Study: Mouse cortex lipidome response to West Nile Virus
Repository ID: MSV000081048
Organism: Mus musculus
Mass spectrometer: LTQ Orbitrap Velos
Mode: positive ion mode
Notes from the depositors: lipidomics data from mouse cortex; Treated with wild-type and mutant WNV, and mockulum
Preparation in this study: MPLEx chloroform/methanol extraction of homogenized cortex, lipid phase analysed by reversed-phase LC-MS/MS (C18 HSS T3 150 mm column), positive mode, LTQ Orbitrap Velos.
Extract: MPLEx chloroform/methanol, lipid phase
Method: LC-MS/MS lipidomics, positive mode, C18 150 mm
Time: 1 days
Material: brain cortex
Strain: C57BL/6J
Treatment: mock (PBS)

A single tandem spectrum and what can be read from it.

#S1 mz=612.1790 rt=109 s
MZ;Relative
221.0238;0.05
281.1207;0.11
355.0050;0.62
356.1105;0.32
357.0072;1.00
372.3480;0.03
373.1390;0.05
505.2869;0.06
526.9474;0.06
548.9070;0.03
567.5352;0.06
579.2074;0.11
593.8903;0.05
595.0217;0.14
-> Reads as siloxane background ion. A better scan would help confirm this.
